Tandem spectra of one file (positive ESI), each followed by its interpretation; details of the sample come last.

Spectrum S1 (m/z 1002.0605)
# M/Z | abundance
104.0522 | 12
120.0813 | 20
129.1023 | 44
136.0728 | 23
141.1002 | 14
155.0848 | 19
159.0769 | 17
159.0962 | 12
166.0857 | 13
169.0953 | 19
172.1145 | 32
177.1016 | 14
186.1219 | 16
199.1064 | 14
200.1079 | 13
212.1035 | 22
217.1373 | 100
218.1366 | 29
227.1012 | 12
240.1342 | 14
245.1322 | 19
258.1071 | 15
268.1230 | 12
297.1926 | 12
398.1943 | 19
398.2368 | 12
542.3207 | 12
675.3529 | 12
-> Low-mass fragments fit 155.0848 C12H11+, 120.0813 C8H10N+. Often a marker: 120.0813 (phenylalanine immonium); isomers are possible. No formula scored well. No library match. Eluted at 383 s.

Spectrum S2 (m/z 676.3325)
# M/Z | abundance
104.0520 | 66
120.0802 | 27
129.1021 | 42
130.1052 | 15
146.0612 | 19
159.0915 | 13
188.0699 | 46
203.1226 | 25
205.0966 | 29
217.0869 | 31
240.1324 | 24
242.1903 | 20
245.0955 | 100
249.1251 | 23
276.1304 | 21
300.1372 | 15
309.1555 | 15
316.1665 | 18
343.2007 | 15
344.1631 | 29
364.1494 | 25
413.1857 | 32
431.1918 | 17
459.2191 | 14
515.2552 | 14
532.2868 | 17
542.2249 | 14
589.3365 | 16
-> Low-mass fragments fit 120.0802 C8H10N+. Often a marker: 120.0802 (phenylalanine immonium); isomers are possible. No formula scored well. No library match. Eluted at 383 s.

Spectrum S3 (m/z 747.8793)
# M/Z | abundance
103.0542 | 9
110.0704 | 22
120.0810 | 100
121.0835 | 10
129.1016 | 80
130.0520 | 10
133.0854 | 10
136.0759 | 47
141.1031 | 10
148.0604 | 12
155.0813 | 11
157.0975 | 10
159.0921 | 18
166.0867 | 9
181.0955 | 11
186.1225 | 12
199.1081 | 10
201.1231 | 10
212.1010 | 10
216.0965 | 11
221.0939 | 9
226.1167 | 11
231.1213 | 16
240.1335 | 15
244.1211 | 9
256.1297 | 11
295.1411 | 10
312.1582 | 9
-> Low-mass fragments fit 141.1031 C7H13N2O+, 120.0810 C8H10N+, 103.0542 C8H7+. Often a marker: 120.0810 (phenylalanine immonium); isomers are possible. No formula scored well. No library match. Eluted at 366 s.

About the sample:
Organism or sample type: Homo sapiens
Instrument: maXis
Study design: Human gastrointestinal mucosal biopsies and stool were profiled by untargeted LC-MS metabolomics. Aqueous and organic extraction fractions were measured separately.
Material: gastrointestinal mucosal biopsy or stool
Method: aqueous extract, maXis
Dataset: Human dataset
Keywords: Human, Gastrointestinal tract
Accession: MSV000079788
